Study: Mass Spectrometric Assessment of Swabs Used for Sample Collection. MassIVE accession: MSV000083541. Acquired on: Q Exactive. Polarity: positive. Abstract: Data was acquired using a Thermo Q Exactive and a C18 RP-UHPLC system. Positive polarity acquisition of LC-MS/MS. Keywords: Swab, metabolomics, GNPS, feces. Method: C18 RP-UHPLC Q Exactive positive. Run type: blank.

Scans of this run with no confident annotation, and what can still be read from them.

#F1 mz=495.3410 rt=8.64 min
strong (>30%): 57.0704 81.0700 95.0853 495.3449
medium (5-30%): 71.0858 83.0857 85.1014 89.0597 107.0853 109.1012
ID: Best ion formula, uncertain: C27H47N2O6+. A better scan would help confirm this.

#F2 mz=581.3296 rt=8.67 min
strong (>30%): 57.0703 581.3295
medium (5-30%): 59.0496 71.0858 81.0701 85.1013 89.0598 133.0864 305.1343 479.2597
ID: Low-mass fragments fit 89.0598 C4H9O2+, 85.1013 C6H13+, 81.0701 C6H9+, 71.0858 C5H11+, 59.0496 C3H7O+, 57.0703 C4H9+. Formula candidates: C29H50NaO10+ 0.09.

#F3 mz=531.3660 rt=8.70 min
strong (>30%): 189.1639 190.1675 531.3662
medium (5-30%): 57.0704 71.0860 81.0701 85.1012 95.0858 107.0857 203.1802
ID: Low-mass fragments fit 107.0857 C8H11+, 95.0858 C7H11+, 85.1012 C6H13+, 81.0701 C6H9+, 71.0860 C5H11+, 57.0704 C4H9+.

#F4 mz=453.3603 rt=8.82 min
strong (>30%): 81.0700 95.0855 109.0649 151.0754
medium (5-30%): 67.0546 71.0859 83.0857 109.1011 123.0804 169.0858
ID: Low-mass fragments fit 109.1011 C8H13+, 109.0649 C7H9O+, 95.0855 C7H11+, 83.0857 C6H11+, 81.0700 C6H9+, 71.0859 C5H11+, 67.0546 C5H7+.

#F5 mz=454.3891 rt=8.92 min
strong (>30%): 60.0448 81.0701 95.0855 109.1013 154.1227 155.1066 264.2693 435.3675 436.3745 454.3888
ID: Best ion formula, uncertain: C27H52NO4+.

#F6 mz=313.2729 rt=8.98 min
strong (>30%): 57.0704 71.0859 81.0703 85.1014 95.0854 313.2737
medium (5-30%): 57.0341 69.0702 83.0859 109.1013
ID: Assigned ions: 71.0859 C5H11+, 57.0704 C4H9+. Probably MG 16:0, C19H38O4, as [M+H-H2O]+.

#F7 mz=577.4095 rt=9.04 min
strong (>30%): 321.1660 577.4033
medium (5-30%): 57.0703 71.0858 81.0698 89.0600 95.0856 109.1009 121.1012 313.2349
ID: Low-mass fragments fit 109.1009 C8H13+, 95.0856 C7H11+, 89.0600 C4H9O2+, 81.0698 C6H9+, 71.0858 C5H11+, 57.0703 C4H9+.

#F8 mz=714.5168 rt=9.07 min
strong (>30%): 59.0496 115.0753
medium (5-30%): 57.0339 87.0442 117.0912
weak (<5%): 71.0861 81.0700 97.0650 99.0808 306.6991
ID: Low-mass fragments fit 117.0912 C6H13O2+, 115.0753 C6H11O2+, 87.0442 C4H7O2+, 59.0496 C3H7O+, 57.0339 C3H5O+. Formula candidates: C39H72NO10+ 0.16.

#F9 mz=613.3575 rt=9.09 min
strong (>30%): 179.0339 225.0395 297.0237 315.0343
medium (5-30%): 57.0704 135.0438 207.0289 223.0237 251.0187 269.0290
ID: Low-mass fragments fit 57.0704 C4H9+. Formula candidates: C32H53O11+ 0.77. If right, neutral C32H52O11, [M+H]+.

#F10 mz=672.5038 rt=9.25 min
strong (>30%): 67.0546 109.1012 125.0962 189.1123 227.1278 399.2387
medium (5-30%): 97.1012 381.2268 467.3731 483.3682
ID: Main product ions: 399.2387 C21H35O7+, 227.1278 C12H19O4+, 189.1123 C9H17O4+, 109.1012 C8H13+. Best ion formula, uncertain: C37H70NO9+.
